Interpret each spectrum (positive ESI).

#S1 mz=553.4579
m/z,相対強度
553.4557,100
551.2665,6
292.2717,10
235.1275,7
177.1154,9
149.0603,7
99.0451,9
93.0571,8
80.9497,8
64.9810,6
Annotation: Ion formula C35H62NaO3+; adduct and structure open. Another ion of the same compound would help confirm this. Eluted at 18.8 min.

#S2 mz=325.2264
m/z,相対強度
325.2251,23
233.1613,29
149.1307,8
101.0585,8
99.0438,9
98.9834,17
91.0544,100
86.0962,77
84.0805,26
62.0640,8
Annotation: Likely Denatonium, CC[N+](CC)(CC(=O)Nc1c(C)cccc1C)Cc1ccccc1 (C21H29N2O, [M]+). Class: Carboxylic acids and derivatives. (p = 0.87). Eluted at 18.9 min.
Possible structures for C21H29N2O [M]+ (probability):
- 87% Denatonium, CC[N+](CC)(CC(=O)Nc1c(C)cccc1C)Cc1ccccc1
- 13% something else
Peak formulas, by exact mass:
- 325.2251 = precursor
- 91.0544 = C7H7+ benzyl/tropylium
- 86.0962 = C5H12N+
- 84.0805 = C5H10N+

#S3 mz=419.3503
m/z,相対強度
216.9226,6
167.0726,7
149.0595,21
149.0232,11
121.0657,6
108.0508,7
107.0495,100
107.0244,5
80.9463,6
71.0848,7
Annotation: Likely formula C27H46O3 ([M+H]+, ion C27H47O3+). A better scan would help confirm this. (p = 0.92). Eluted at 19.2 min.
Possible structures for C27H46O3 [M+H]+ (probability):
- 30% octadecyl 3-(4-hydroxyphenyl)propanoate, CCCCCCCCCCCCCCCCCCOC(=O)CCc1ccc(O)cc1
- 3% 3-(4-octadecoxyphenyl)propanoic acid, CCCCCCCCCCCCCCCCCCOc1ccc(CCC(=O)O)cc1
- 67% something else
Peak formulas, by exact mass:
- 149.0595 = C9H9O2+
- 107.0495 = C7H7O+
- 71.0848 = C5H11+

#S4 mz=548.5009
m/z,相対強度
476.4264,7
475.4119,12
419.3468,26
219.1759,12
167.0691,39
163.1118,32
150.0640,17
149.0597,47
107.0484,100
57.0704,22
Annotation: Ion formula probably C35H66NO3+. A better scan would help confirm this. (p = 0.72). Eluted at 19.0 min.
Possible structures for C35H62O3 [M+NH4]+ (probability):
- 20% Irganox 1076, CCCCCCCCCCCCCCCCCCOC(=O)CCc1cc(C(C)(C)C)c(O)c(C(C)(C)C)c1
- 7% 3-(4-hydroxyphenyl)propyl hexacosanoate, CCCCCCCCCCCCCCCCCCCCCCCCCC(=O)OCCCc1ccc(O)cc1
- 3% hexacosyl 3-(4-hydroxyphenyl)propanoate, CCCCCCCCCCCCCCCCCCCCCCCCCCOC(=O)CCc1ccc(O)cc1
- 70% something else
Peak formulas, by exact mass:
- 475.4119 = C31H55O3+
- 167.0691 = C9H11O3+
- 163.1118 = C11H15O+
- 149.0597 = C9H9O2+
- 107.0484 = C7H7O+
- 57.0704 = C4H9+

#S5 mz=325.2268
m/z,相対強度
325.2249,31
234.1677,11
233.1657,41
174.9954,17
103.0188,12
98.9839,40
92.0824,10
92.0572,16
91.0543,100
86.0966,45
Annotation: Ion formula C21H29N2O+; adduct and structure open. A better scan would help confirm this. Eluted at 18.8 min.

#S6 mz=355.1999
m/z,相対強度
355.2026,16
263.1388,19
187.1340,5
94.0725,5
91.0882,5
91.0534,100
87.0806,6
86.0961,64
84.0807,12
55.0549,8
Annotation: Formula candidates: C21H27N2O3+, score 0.73. The first would be C21H26N2O3 as [M+H]+. Under C21H27N2O3+: fragments: 263.1388 C14H19N2O3+, 91.0534 C7H7+, 87.0806 C5H11O+, 86.0961 C5H12N+, 84.0807 C5H10N+, 55.0549 C4H7+. Eluted at 19.0 min.

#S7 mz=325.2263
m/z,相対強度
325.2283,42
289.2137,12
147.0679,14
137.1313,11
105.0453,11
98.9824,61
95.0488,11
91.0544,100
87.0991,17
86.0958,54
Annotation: Likely Denatonium, CC[N+](CC)(CC(=O)Nc1c(C)cccc1C)Cc1ccccc1 (C21H29N2O, [M]+). (p = 0.84). Eluted at 19.2 min.
Possible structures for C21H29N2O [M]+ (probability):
- 84% Denatonium, CC[N+](CC)(CC(=O)Nc1c(C)cccc1C)Cc1ccccc1
- 16% something else
Peak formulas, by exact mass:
- 325.2283 = precursor
- 147.0679 = C9H9NO+•
- 137.1313 = C10H17+
- 105.0453 = C6H5N2+
- 95.0488 = C6H7O+
- 91.0544 = C7H7+ benzyl/tropylium
- 86.0958 = C5H12N+

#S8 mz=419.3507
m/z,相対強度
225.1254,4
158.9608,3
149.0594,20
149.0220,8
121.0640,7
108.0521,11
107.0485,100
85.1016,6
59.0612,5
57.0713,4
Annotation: Likely formula C27H46O3 ([M+H]+, ion C27H47O3+). Class: Fatty Acyls. (p = 0.94). Eluted at 19.0 min.
Possible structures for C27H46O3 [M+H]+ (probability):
- 29% octadecyl 3-(4-hydroxyphenyl)propanoate, CCCCCCCCCCCCCCCCCCOC(=O)CCc1ccc(O)cc1
- 71% something else
Peak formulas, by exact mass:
- 149.0594 = C9H9O2+
- 121.0640 = C8H9O+
- 107.0485 = C7H7O+
- 85.1016 = C6H13+

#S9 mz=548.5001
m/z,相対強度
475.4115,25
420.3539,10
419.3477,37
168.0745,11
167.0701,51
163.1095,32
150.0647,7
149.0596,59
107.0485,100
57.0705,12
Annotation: Likely Irganox 1076, CCCCCCCCCCCCCCCCCCOC(=O)CCc1cc(C(C)(C)C)c(O)c(C(C)(C)C)c1 or a close isomer (C35H62O3, [M+NH4]+). Class: Fatty Acyls. (p = 0.70). Eluted at 18.8 min.
Possible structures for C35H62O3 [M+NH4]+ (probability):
- 70% Irganox 1076, CCCCCCCCCCCCCCCCCCOC(=O)CCc1cc(C(C)(C)C)c(O)c(C(C)(C)C)c1
- 5% octadecyl 3-(2,3-ditert-butyl-4-hydroxyphenyl)propanoate, CCCCCCCCCCCCCCCCCCOC(=O)CCc1ccc(O)c(C(C)(C)C)c1C(C)(C)C
- 25% something else
Peak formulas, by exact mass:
- 475.4115 = C31H55O3+
- 167.0701 = C9H11O3+
- 149.0596 = C9H9O2+
- 107.0485 = C7H7O+
- 57.0705 = C4H9+

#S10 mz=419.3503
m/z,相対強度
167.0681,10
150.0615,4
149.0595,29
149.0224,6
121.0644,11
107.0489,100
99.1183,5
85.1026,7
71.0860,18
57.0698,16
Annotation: Likely formula C27H46O3 ([M+H]+, ion C27H47O3+). Class: Fatty Acyls. (p = 0.96). Eluted at 19.0 min.
Possible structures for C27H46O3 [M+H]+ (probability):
- 29% octadecyl 3-(4-hydroxyphenyl)propanoate, CCCCCCCCCCCCCCCCCCOC(=O)CCc1ccc(O)cc1
- 71% something else
Peak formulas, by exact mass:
- 149.0595 = C9H9O2+
- 121.0644 = C8H9O+
- 107.0489 = C7H7O+
- 71.0860 = C5H11+
- 57.0698 = C4H9+

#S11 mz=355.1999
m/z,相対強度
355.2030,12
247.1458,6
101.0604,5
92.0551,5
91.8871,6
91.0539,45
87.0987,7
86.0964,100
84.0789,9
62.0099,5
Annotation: Ion formula probably C21H27N2O3+. A better scan would help confirm this. (p = 0.83). Eluted at 19.2 min.
Peak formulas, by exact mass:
- 355.2030 = precursor
- 101.0604 = C5H9O2+
- 91.0539 = C7H7+
- 86.0964 = C5H12N+

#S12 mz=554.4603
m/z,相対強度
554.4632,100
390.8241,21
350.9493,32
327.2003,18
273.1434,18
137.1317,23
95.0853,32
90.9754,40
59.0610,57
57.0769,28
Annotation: By mass alone: 137.1317 C10H17+, 95.0853 C7H11+, 59.0610 C2H7N2+. Eluted at 18.9 min.

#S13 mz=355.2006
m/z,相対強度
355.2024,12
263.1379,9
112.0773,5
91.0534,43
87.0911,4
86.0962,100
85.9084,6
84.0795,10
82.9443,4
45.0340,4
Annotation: Ion formula probably C21H27N2O3+. A better scan would help confirm this. (p = 0.83). Eluted at 19.2 min.
Peak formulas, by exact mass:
- 355.2024 = precursor
- 263.1379 = C14H19N2O3+
- 91.0534 = C7H7+
- 86.0962 = C5H12N+
- 45.0340 = C2H5O+

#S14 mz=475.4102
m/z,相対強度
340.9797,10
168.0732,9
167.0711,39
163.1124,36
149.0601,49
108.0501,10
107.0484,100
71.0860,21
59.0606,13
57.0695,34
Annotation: Ion formula probably C31H55O3+. A better scan would help confirm this. (p = 0.82). Eluted at 18.8 min.
Possible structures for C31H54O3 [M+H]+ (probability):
- 12% octadecyl 3-(3-tert-butyl-4-hydroxyphenyl)propanoate, CCCCCCCCCCCCCCCCCCOC(=O)CCc1ccc(O)c(C(C)(C)C)c1
- 5% tetradecyl 3-(3,5-ditert-butyl-4-hydroxyphenyl)propanoate, CCCCCCCCCCCCCCOC(=O)CCc1cc(C(C)(C)C)c(O)c(C(C)(C)C)c1
- 3% octadecan-2-yl 3-(3-tert-butyl-4-hydroxyphenyl)propanoate, CCCCCCCCCCCCCCCCC(C)OC(=O)CCc1ccc(O)c(C(C)(C)C)c1
- 80% something else
Peak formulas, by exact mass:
- 149.0601 = C9H9O2+
- 107.0484 = C7H7O+
- 71.0860 = C5H11+
- 57.0695 = C4H9+

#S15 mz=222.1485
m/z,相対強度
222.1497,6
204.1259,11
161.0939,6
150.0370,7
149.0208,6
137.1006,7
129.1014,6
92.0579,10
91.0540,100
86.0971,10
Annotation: Ion formula probably C13H20NO2+. (p = 0.82). Eluted at 19.1 min.
Peak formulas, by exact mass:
- 222.1497 = precursor
- 91.0540 = C7H7+
- 86.0971 = C5H12N+

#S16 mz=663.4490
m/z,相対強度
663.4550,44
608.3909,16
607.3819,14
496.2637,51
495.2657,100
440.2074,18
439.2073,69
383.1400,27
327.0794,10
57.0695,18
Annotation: [M+H]+ of C42H63O4P; a weak lead is Tris(2,4-di-tert-butylphenyl)phosphate, CC(C)(C)c1ccc(OP(=O)(Oc2ccc(C(C)(C)C)cc2C(C)(C)C)Oc2ccc(C(C)(C)C)cc2C(C)(C)C)c(C(C)(C)C)c1 or something close to it. A better scan would help confirm this. (p = 0.54). Eluted at 19.0 min.
Possible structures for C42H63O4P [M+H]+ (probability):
- 39% Tris(2,4-di-tert-butylphenyl)phosphate, CC(C)(C)c1ccc(OP(=O)(Oc2ccc(C(C)(C)C)cc2C(C)(C)C)Oc2ccc(C(C)(C)C)cc2C(C)(C)C)c(C(C)(C)C)c1
- 6% tris(2,5-ditert-butylphenyl) phosphate, CC(C)(C)c1ccc(C(C)(C)C)c(OP(=O)(Oc2cc(C(C)(C)C)ccc2C(C)(C)C)Oc2cc(C(C)(C)C)ccc2C(C)(C)C)c1
- 6% tris(2,6-ditert-butylphenyl) phosphate, CC(C)(C)c1cccc(C(C)(C)C)c1OP(=O)(Oc1c(C(C)(C)C)cccc1C(C)(C)C)Oc1c(C(C)(C)C)cccc1C(C)(C)C
- 4% tris(2,3-ditert-butylphenyl) phosphate, CC(C)(C)c1cccc(OP(=O)(Oc2cccc(C(C)(C)C)c2C(C)(C)C)Oc2cccc(C(C)(C)C)c2C(C)(C)C)c1C(C)(C)C
- 45% something else
Peak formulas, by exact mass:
- 663.4550 = precursor
- 495.2657 = C30H40O4P+
- 440.2074 = C26H33O4P+•
- 383.1400 = C22H24O4P+
- 57.0695 = C4H9+

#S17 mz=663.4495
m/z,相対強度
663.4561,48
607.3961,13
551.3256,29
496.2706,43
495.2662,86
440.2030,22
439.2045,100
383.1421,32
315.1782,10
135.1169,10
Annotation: Likely Tris(2,4-di-tert-butylphenyl)phosphate, CC(C)(C)c1ccc(OP(=O)(Oc2ccc(C(C)(C)C)cc2C(C)(C)C)Oc2ccc(C(C)(C)C)cc2C(C)(C)C)c(C(C)(C)C)c1 (C42H63O4P, [M+H]+). Eluted at 19.2 min.

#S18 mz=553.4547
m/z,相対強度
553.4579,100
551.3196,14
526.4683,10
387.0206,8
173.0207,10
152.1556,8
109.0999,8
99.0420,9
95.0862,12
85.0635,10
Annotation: Ion formula C35H62NaO3+; adduct and structure open. Another ion of the same compound would help confirm this. Eluted at 18.8 min.

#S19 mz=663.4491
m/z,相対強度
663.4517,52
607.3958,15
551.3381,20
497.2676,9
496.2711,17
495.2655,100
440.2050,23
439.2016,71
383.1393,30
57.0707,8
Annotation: Formula candidates: C44H59N2O3+, score 0.09. Eluted at 19.0 min.

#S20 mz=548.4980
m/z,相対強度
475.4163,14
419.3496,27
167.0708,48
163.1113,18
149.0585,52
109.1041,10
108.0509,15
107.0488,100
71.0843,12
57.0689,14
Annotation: Ion formula probably C35H66NO3+. A better scan would help confirm this. (p = 0.66). Eluted at 19.0 min.
Possible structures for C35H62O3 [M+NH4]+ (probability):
- 20% Irganox 1076, CCCCCCCCCCCCCCCCCCOC(=O)CCc1cc(C(C)(C)C)c(O)c(C(C)(C)C)c1
- 7% 3-(4-hydroxyphenyl)propyl hexacosanoate, CCCCCCCCCCCCCCCCCCCCCCCCCC(=O)OCCCc1ccc(O)cc1
- 3% hexacosyl 3-(4-hydroxyphenyl)propanoate, CCCCCCCCCCCCCCCCCCCCCCCCCCOC(=O)CCc1ccc(O)cc1
- 70% something else
Peak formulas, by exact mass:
- 419.3496 = C27H47O3+
- 167.0708 = C9H11O3+
- 163.1113 = C11H15O+
- 149.0585 = C9H9O2+
- 107.0488 = C7H7O+
- 57.0689 = C4H9+

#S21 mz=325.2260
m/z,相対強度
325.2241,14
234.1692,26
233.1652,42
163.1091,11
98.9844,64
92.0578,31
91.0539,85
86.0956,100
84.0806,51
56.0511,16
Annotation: Likely Denatonium, CC[N+](CC)(CC(=O)Nc1c(C)cccc1C)Cc1ccccc1 (C21H29N2O, [M]+). (p = 0.86). Eluted at 19.2 min.
Possible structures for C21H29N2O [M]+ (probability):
- 86% Denatonium, CC[N+](CC)(CC(=O)Nc1c(C)cccc1C)Cc1ccccc1
- 14% something else
Peak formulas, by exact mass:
- 325.2241 = precursor
- 233.1652 = C14H21N2O+
- 91.0539 = C7H7+ benzyl/tropylium
- 86.0956 = C5H12N+
- 84.0806 = C5H10N+

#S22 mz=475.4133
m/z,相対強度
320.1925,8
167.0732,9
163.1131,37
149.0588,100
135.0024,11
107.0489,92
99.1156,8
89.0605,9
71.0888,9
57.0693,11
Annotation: [M+H]+ of C31H54O3; a weak lead is octadecyl 3-(3-tert-butyl-4-hydroxyphenyl)propanoate, CCCCCCCCCCCCCCCCCCOC(=O)CCc1ccc(O)c(C(C)(C)C)c1 or something close to it. Class: Fatty Acyls. A better scan would help confirm this. (p = 0.66). Eluted at 18.8 min.
Possible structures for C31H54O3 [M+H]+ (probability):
- 66% octadecyl 3-(3-tert-butyl-4-hydroxyphenyl)propanoate, CCCCCCCCCCCCCCCCCCOC(=O)CCc1ccc(O)c(C(C)(C)C)c1
- 4% tetradecyl 3-(3,5-ditert-butyl-4-hydroxyphenyl)propanoate, CCCCCCCCCCCCCCOC(=O)CCc1cc(C(C)(C)C)c(O)c(C(C)(C)C)c1
- 30% something else
Peak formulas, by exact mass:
- 149.0588 = C9H9O2+
- 107.0489 = C7H7O+
- 99.1156 = C7H15+
- 57.0693 = C4H9+

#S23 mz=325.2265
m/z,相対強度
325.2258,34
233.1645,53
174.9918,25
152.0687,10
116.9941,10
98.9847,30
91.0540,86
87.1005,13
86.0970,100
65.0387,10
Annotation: Likely Denatonium, CC[N+](CC)(CC(=O)Nc1c(C)cccc1C)Cc1ccccc1 (C21H29N2O, [M]+). Class: Carboxylic acids and derivatives. (p = 0.85). Eluted at 19.1 min.
Possible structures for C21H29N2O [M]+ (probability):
- 85% Denatonium, CC[N+](CC)(CC(=O)Nc1c(C)cccc1C)Cc1ccccc1
- 15% something else
Peak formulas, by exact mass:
- 325.2258 = precursor
- 233.1645 = C14H21N2O+
- 91.0540 = C7H7+ benzyl/tropylium
- 86.0970 = C5H12N+
- 65.0387 = C5H5+

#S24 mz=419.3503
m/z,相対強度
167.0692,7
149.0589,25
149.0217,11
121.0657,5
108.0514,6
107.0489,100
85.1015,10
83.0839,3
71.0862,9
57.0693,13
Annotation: Likely formula C27H46O3 ([M+H]+, ion C27H47O3+). Class: Fatty Acyls. (p = 0.97). Eluted at 19.2 min.
Possible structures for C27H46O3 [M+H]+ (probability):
- 29% octadecyl 3-(4-hydroxyphenyl)propanoate, CCCCCCCCCCCCCCCCCCOC(=O)CCc1ccc(O)cc1
- 71% something else
Peak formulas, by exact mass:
- 167.0692 = C9H11O3+
- 149.0589 = C9H9O2+
- 107.0489 = C7H7O+
- 85.1015 = C6H13+
- 71.0862 = C5H11+
- 57.0693 = C4H9+

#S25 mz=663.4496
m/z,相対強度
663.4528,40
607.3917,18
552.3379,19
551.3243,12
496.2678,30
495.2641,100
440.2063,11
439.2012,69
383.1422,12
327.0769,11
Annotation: Likely Tris(2,4-di-tert-butylphenyl)phosphate, CC(C)(C)c1ccc(OP(=O)(Oc2ccc(C(C)(C)C)cc2C(C)(C)C)Oc2ccc(C(C)(C)C)cc2C(C)(C)C)c(C(C)(C)C)c1 (C42H63O4P, [M+H]+). Class: Organic phosphoric acids and derivatives. (p = 0.76). Eluted at 19.2 min.
Possible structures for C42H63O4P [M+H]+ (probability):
- 76% Tris(2,4-di-tert-butylphenyl)phosphate, CC(C)(C)c1ccc(OP(=O)(Oc2ccc(C(C)(C)C)cc2C(C)(C)C)Oc2ccc(C(C)(C)C)cc2C(C)(C)C)c(C(C)(C)C)c1
- 24% something else
Peak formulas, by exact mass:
- 663.4528 = precursor
- 607.3917 = C38H56O4P+
- 551.3243 = C34H48O4P+
- 495.2641 = C30H40O4P+
- 439.2012 = C26H32O4P+
- 327.0769 = C18H16O4P+

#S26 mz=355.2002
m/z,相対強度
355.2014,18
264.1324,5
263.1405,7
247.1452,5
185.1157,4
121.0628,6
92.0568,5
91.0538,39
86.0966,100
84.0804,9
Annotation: By mass alone: 91.0538 C7H7+, 86.0966 C5H12N+, 84.0804 C5H10N+. Eluted at 19.0 min.

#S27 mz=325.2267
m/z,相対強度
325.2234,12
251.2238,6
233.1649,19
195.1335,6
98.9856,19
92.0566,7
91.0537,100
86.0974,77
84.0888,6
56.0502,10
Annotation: Likely Denatonium, CC[N+](CC)(CC(=O)Nc1c(C)cccc1C)Cc1ccccc1 (C21H29N2O, [M]+). Class: Carboxylic acids and derivatives. (p = 0.87). Eluted at 18.9 min.
Possible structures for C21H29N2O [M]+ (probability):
- 87% Denatonium, CC[N+](CC)(CC(=O)Nc1c(C)cccc1C)Cc1ccccc1
- 13% something else
Peak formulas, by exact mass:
- 325.2234 = precursor
- 233.1649 = C14H21N2O+
- 91.0537 = C7H7+ benzyl/tropylium
- 56.0502 = C3H6N+

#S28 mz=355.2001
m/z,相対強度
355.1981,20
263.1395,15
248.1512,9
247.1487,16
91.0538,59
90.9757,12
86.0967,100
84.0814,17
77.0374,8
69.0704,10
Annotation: Ion formula probably C21H27N2O3+. A better scan would help confirm this. (p = 0.83). Eluted at 19.2 min.
Peak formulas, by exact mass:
- 355.1981 = precursor
- 263.1395 = C14H19N2O3+
- 247.1487 = C19H19+
- 91.0538 = C7H7+
- 86.0967 = C5H12N+
- 84.0814 = C5H10N+
- 77.0374 = C6H5+
- 69.0704 = C5H9+

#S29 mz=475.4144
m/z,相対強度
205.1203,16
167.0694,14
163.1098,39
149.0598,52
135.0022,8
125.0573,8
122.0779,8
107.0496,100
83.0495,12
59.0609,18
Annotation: Ion formula C31H55O3+; adduct and structure open. A better scan would help confirm this. (p = 0.94). Eluted at 19.1 min.
Possible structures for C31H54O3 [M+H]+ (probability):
- 31% octadecyl 3-(3-tert-butyl-4-hydroxyphenyl)propanoate, CCCCCCCCCCCCCCCCCCOC(=O)CCc1ccc(O)c(C(C)(C)C)c1
- 3% tetradecyl 3-(3,5-ditert-butyl-4-hydroxyphenyl)propanoate, CCCCCCCCCCCCCCOC(=O)CCc1cc(C(C)(C)C)c(O)c(C(C)(C)C)c1
- 66% something else
Peak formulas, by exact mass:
- 167.0694 = C9H11O3+
- 149.0598 = C9H9O2+
- 107.0496 = C7H7O+
- 83.0495 = C5H7O+

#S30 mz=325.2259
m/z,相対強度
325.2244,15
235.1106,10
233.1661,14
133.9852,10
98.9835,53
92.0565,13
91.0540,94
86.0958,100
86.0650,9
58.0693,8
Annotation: Likely Denatonium, CC[N+](CC)(CC(=O)Nc1c(C)cccc1C)Cc1ccccc1 (C21H29N2O, [M]+). Class: Carboxylic acids and derivatives. A better scan would help confirm this. (p = 0.82). Eluted at 19.1 min.
Possible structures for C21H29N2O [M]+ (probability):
- 82% Denatonium, CC[N+](CC)(CC(=O)Nc1c(C)cccc1C)Cc1ccccc1
- 18% something else
Peak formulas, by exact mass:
- 325.2244 = precursor
- 91.0540 = C7H7+ benzyl/tropylium
- 86.0958 = C5H12N+

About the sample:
Species: Nepenthes x ventrata
Acquired on: Bruker Daltonics maXis series
Preparation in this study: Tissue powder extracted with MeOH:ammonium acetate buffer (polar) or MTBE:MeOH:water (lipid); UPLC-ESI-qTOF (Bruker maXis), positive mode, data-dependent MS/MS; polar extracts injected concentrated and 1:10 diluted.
This injection: material: pitcher tissue; method: diluted 1:10 injection, positive mode; extract: non-polar (MTBE); time: 72 h; treatment: fed Drosophila melanogaster
Study: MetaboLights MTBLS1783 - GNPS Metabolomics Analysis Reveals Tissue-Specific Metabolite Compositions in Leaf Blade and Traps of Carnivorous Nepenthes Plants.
